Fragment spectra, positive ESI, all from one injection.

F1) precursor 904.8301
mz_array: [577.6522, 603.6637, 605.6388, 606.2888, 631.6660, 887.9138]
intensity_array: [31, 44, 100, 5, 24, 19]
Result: Ion formula probably C57H110NO6+. tR 4327 s.

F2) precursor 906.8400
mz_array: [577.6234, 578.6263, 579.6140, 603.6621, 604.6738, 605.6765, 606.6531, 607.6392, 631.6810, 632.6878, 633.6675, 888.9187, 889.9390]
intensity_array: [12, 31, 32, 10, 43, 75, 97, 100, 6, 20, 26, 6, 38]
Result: Ion formula probably C57H112NO6+. Class: Glycerolipids. A better scan would help confirm this. tR 4327 s.
Annotated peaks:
  578.6263 C39H80NO+
  604.6738 C42H86N+
  606.6531 C41H84NO+
  607.6392 C41H83O2+

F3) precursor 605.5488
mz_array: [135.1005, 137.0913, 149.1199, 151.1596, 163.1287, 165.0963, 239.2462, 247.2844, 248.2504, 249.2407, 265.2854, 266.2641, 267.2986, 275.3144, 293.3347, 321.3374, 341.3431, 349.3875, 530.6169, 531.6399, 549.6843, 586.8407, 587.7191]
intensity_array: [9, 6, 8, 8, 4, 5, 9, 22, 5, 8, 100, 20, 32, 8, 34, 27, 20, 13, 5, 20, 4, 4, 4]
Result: Composition C39H73O4+; not identified further. A better scan would help confirm this. tR 4328 s.

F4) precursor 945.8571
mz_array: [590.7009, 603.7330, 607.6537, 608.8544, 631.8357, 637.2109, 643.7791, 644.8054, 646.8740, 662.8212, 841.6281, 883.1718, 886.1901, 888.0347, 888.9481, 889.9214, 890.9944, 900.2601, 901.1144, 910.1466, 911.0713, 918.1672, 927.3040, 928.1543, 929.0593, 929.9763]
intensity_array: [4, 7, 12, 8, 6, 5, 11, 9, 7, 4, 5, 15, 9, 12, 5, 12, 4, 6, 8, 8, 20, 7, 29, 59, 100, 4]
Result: Ion formula probably C59H113N2O6+. This ion alone may not settle the call. Some main peaks are unassigned, so the spectrum may be mixed. tR 4330 s.

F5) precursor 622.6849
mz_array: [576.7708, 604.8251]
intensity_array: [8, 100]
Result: Ion formula probably C42H88NO+. A better scan would help confirm this. tR 4331 s.

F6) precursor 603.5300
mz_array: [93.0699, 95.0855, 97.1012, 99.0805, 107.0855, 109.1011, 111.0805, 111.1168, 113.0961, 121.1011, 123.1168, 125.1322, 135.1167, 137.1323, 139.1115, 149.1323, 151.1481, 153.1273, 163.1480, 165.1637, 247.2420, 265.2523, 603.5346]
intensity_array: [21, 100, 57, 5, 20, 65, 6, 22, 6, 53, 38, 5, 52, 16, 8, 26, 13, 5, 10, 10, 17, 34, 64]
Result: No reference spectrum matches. Tentative formulas, best first: C34H71N2O6+ (score 0.31, explains 100%); C39H71O4+ (score 0.14, explains 100%). Fragments with one fitting formula: 165.1637 C12H21+, 163.1480 C12H19+, 151.1481 C11H19+, 149.1323 C11H17+, 137.1323 C10H17+, 135.1167 C10H15+, 123.1168 C9H15+, 121.1011 C9H13+, 111.1168 C8H15+, 109.1011 C8H13+, 107.0855 C8H11+, 97.1012 C7H13+, 95.0855 C7H11+, 93.0699 C7H9+. tR 4339 s.

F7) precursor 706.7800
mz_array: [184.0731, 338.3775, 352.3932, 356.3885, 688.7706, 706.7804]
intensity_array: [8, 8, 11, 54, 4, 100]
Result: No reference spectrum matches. Tentative formulas, best first: C48H100NO+ (score 0.66, explains 80%). If C48H100NO+: fragments: 688.7706 C48H98N+, 356.3885 C23H50NO+, 352.3932 C24H50N+, 338.3775 C23H48N+. tR 4340 s.

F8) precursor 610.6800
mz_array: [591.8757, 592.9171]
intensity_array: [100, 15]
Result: Reads as inorganic or metal-containing ion. tR 4341 s.

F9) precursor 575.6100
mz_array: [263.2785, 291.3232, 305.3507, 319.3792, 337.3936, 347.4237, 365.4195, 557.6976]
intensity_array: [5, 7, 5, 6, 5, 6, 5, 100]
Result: Composition C40H79O+; not identified further. A better scan would help confirm this. Some main peaks are unassigned, so the spectrum may be mixed. tR 4342 s.

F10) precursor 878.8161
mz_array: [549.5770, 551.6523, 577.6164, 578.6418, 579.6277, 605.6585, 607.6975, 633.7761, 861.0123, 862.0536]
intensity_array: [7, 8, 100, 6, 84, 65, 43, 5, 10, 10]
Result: Composition C55H108NO6+; not identified further. A better scan would help confirm this. tR 4345 s.
Annotated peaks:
  605.6585 C42H85O+

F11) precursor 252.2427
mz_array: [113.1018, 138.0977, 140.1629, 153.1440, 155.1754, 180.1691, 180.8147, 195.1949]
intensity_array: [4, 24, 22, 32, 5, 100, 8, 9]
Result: Ion formula probably C15H30N3+. A better scan would help confirm this. Some main peaks are unassigned, so the spectrum may be mixed. tR 4346 s.

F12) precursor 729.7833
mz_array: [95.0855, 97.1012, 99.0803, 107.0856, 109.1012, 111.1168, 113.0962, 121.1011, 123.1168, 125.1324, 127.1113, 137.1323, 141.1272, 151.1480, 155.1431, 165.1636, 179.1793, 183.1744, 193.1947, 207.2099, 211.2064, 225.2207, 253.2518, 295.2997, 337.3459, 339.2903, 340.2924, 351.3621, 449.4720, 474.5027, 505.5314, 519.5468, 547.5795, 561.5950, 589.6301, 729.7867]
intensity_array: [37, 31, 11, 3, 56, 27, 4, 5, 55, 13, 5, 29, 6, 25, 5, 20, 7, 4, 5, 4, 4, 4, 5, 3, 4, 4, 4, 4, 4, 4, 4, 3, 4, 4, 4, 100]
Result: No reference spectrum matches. Tentative formulas, best first: C51H101O+ (score 0.77, explains 97%). If right, neutral C51H100O, [M+H]+. If C51H101O+: assigned ions: 589.6301 C41H81O+, 561.5950 C39H77O+, 547.5795 C38H75O+, 519.5468 C36H71O+, 505.5314 C35H69O+, 449.4720 C31H61O+, 351.3621 C24H47O+, 337.3459 C23H45O+, 295.2997 C20H39O+, 253.2518 C17H33O+, 225.2207 C15H29O+, 211.2064 C14H27O+, 207.2099 C15H27+, 193.1947 C14H25+, 183.1744 C12H23O+, 179.1793 C13H23+, 165.1636 C12H21+, 155.1431 C10H19O+, 151.1480 C11H19+, 141.1272 C9H17O+, 137.1323 C10H17+, 127.1113 C8H15O+, 125.1324 C9H17+, 123.1168 C9H15+, 121.1011 C9H13+, 113.0962 C7H13O+, 111.1168 C8H15+, 109.1012 C8H13+, 107.0856 C8H11+, 99.0803 C6H11O+, 97.1012 C7H13+, 95.0855 C7H11+. tR 4348 s.

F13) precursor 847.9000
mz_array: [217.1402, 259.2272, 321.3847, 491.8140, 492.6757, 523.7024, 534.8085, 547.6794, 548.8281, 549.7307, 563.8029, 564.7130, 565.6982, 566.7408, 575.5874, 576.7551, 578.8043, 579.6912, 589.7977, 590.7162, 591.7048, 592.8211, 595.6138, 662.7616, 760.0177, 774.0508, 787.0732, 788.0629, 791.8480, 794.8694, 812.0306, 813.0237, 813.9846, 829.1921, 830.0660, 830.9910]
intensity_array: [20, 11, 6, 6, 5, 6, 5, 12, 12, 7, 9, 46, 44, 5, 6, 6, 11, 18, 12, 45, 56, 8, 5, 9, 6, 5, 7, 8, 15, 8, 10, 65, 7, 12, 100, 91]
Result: Ion formula probably C57H116NO2+. What was isolated is the M+1 isotope of that ion. tR 4353 s.

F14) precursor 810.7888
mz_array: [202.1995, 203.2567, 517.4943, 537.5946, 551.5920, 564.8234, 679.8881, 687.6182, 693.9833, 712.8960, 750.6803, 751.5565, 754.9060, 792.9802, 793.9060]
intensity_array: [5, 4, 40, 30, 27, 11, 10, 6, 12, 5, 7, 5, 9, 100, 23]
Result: Ion formula probably C51H104NO5+. A better scan would help confirm this. tR 4355 s.

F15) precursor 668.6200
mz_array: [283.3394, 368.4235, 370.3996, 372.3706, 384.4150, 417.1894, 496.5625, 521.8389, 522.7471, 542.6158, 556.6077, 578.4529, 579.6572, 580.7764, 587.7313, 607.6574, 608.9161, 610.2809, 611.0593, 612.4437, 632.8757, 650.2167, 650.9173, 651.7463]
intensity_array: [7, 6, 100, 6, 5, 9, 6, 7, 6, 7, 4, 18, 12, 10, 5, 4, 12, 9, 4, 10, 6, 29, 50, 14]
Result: Ion formula probably C41H82NO5+. A better scan would help confirm this. tR 4361 s.

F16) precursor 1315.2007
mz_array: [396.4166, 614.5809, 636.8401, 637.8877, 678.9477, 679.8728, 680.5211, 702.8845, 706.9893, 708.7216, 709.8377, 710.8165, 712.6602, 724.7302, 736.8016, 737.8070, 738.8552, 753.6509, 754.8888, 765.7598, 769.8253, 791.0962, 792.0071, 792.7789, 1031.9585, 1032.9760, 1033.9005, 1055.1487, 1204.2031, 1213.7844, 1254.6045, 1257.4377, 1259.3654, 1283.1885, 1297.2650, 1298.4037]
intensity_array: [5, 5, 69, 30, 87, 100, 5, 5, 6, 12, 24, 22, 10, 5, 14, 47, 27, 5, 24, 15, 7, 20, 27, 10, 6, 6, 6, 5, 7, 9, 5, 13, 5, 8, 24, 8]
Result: Composition C90H156NO4+; not identified further. This ion alone may not settle the call. Some main peaks are unassigned, so the spectrum may be mixed. tR 4363 s.

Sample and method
Source: Homo sapiens
Acquired on: LTQ Orbitrap Velos
Preparation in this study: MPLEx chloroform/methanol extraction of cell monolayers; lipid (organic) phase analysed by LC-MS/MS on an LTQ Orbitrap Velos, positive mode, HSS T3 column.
Sample metadata: material: primary human airway epithelial cells; treatment: mock infection; time: 0 h; method: lipidomics LC-MS/MS positive mode, HSS T3 column, LTQ Orbitrap Velos
Project: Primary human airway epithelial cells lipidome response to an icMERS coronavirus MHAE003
